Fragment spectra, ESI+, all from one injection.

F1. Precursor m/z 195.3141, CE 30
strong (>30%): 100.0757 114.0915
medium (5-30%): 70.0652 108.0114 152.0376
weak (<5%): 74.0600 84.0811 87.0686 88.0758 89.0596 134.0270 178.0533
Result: Formula: undetermined. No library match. RT 6.2 min.

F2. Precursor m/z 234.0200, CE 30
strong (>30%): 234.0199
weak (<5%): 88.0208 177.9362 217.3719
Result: Composition C6H13KNO4S+; not identified further. This ion alone may not settle the call. RT 6.2 min.

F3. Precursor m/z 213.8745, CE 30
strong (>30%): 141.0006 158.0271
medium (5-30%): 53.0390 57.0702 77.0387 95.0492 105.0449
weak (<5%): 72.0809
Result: Formula: undetermined. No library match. The spectrum may be mixed. RT 6.2 min.

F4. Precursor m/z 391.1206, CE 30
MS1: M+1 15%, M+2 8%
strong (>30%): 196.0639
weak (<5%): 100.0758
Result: Ion formula probably C12H27N2O8S2+. Confidence 0.85. RT 6.2 min.
Peak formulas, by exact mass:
196.0639 = C6H14NO4S+ (C6H13NO4S lost)

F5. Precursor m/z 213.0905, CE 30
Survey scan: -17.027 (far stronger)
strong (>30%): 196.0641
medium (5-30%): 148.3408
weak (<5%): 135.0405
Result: Composition C6H17N2O4S+; not identified further. A better scan would help confirm this. Confidence 0.98. RT 6.2 min.
Candidates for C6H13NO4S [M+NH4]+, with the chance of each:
MES, O=S(=O)(O)CCN1CCOCC1 30%
none of these 70%
Peak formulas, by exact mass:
196.0641 = C6H14NO4S+ (NH3 lost)
135.0405 = C3H7N2O4+ (C3H10S lost)

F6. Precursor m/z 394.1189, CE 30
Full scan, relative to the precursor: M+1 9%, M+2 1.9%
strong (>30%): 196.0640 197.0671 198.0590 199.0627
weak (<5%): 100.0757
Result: Formula: undetermined. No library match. RT 6.3 min.

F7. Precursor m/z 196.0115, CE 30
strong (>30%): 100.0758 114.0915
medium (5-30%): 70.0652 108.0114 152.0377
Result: Formula: undetermined. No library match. The spectrum may be mixed. RT 6.3 min.

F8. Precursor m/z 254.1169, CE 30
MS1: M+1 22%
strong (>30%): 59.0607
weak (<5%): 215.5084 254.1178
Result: Ion formula probably C8H20N3O4S+. A better scan would help confirm this. Confidence 0.79. RT 6.3 min.
Peak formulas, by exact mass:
254.1178 = precursor
59.0607 = C2H7N2+ (C6H13NO4S lost)

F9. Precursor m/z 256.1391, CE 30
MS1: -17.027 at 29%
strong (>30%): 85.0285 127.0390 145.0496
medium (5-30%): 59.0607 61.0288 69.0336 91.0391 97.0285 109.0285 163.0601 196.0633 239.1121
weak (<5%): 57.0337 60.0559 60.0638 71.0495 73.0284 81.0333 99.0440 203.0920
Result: Tentatively 2-Hydroxypropyl beta-D-glucopyranoside, CC(O)COC1OC(CO)C(O)C(O)C1O or a related isomer (C9H18O7, [M+NH4]+). Confidence 0.54. RT 6.3 min.
Candidates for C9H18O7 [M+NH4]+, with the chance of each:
2-Hydroxypropyl beta-D-glucopyranoside, CC(O)COC1OC(CO)C(O)C(O)C1O 24%
none of these 76%
Peak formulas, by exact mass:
239.1121 = C9H19O7+ (NH3 lost)
163.0601 = C6H11O5+ (C3H11NO2 lost)
145.0496 = C6H9O4+ (C3H13NO3 lost)
127.0390 = C6H7O3+ (C3H15NO4 lost)
109.0285 = C6H5O2+ (C3H17NO5 lost)
97.0285 = C5H5O2+ (C4H17NO5 lost)
91.0391 = C3H7O3+ (C6H15NO4 lost)
85.0285 = C4H5O2+ (C5H17NO5 lost)
69.0336 = C4H5O+ (C5H17NO6 lost)
61.0288 = C2H5O2+ (C7H17NO5 lost)

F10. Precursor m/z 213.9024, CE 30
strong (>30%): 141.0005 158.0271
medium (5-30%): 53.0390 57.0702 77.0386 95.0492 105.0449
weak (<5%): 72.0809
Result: Formula: undetermined. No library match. The spectrum may be mixed. RT 6.3 min.

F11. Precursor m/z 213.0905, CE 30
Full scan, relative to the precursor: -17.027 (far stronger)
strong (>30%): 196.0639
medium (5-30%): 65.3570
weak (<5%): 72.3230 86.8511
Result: Composition C6H17N2O4S+; not identified further. A better scan would help confirm this. Confidence 0.98. RT 6.3 min.
Candidates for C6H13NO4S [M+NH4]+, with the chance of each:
MES, O=S(=O)(O)CCN1CCOCC1 30%
none of these 70%
Peak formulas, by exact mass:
196.0639 = C6H14NO4S+ (NH3 lost)

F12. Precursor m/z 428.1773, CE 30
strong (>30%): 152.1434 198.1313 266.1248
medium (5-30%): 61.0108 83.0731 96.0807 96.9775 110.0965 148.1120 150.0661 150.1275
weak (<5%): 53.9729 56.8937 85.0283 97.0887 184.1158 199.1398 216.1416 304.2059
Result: Ion formula probably C17H34NO7S2+. Confidence 0.54. RT 6.3 min.
Candidates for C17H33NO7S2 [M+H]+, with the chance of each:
C[S+]([O-])CCCCCCCCCC(=NO)SC1OC(CO)C(O)C(O)C1O (in silico) 15%
none of these 85%
Peak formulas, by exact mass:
266.1248 = C11H24NO2S2+ (C6H10O5 lost)
198.1313 = C11H20NS+
152.1434 = C10H18N+
150.1275 = C10H16N+
148.1120 = C10H14N+
110.0965 = C7H12N+
96.9775 = CH5OS2+
96.0807 = C6H10N+
61.0108 = C2H5S+

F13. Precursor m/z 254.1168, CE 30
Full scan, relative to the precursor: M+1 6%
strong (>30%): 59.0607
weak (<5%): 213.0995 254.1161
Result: Ion formula probably C8H20N3O4S+. A better scan would help confirm this. Confidence 0.79. RT 6.3 min.
Peak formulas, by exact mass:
254.1161 = precursor
59.0607 = C2H7N2+ (C6H13NO4S lost)

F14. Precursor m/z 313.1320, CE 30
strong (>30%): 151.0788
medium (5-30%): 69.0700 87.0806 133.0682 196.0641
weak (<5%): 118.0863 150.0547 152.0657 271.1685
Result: C12H25O7S+; most likely C12H24O7S as [M+H]+. No structure assigned. Confidence 0.76. RT 6.3 min.
Candidates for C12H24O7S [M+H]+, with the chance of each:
C[S+]([O-])CCCCCOC1OC(CO)C(O)C(O)C1O (in silico) 14%
none of these 86%
Peak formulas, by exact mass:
151.0788 = C6H15O2S+ (C6H10O5 lost)
133.0682 = C6H13OS+ (C6H12O6 lost)
87.0806 = C5H11O+
69.0700 = C5H9+

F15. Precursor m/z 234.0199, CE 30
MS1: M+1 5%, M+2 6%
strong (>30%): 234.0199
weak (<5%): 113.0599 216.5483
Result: Composition C6H13KNO4S+; not identified further. This ion alone may not settle the call. RT 6.4 min.

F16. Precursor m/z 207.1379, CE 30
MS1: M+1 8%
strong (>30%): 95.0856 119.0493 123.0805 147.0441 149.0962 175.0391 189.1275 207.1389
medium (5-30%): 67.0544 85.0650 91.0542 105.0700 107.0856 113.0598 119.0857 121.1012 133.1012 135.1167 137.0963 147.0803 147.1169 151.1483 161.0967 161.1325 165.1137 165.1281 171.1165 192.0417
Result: Composition C13H19O2+; not identified further. Confidence 1.00. RT 6.4 min.
Peak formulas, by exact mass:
207.1389 = precursor
189.1275 = C13H17O+ (H2O lost)
171.1165 = C13H15+ (2 H2O lost)
165.1281 = C11H17O+ (C2H2O lost)
161.1325 = C12H17+ (CH2O2 lost)
161.0967 = C11H13O+ (C2H6O lost)
151.1483 = C11H19+ (C2O2 lost)
149.0962 = C10H13O+ (C3H6O lost)
147.1169 = C11H15+ (C2H4O2 lost)
147.0803 = C10H11O+ (C3H8O lost)
137.0963 = C9H13O+ (C4H6O lost)
135.1167 = C10H15+ (C3H4O2 lost)
133.1012 = C10H13+ (C3H6O2 lost)
123.0805 = C8H11O+ (C5H8O lost)
121.1012 = C9H13+ (C4H6O2 lost)
119.0857 = C9H11+ (C4H8O2 lost)
119.0493 = C8H7O+ (C5H12O lost)
113.0598 = C6H9O2+ (C7H10 lost)
107.0856 = C8H11+ (C5H8O2 lost)
105.0700 = C8H9+ (C5H10O2 lost)
95.0856 = C7H11+ (C6H8O2 lost)
91.0542 = C7H7+ (C6H12O2 lost)
85.0650 = C5H9O+ (C8H10O lost)
67.0544 = C5H7+ (C8H12O2 lost)

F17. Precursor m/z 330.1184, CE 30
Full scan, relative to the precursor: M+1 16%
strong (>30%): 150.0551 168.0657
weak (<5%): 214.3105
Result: C14H20NO8+; most likely C14H19NO8 as [M+H]+. No structure assigned. Confidence 0.96. RT 6.4 min.
Peak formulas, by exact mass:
168.0657 = C8H10NO3+ (C6H10O5 lost)
150.0551 = C8H8NO2+ (C6H12O6 lost)

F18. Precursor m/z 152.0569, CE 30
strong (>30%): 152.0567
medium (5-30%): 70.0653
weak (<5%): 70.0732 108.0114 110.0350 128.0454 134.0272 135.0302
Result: Composition C5H6N5O+; not identified further. RT 6.4 min.

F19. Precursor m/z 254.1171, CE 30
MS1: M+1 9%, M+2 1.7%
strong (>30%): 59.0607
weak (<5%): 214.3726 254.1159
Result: Ion formula probably C8H20N3O4S+. A better scan would help confirm this. Confidence 0.79. RT 6.4 min.
Peak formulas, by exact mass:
254.1159 = precursor
59.0607 = C2H7N2+ (C6H13NO4S lost)

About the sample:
Species: Arabidopsis thaliana
MS platform: Thermo Q Exactive HF hybrid Orbitrap
Run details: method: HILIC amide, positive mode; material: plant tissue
Study: Arabidopsis Nit1 knockout metabolomics
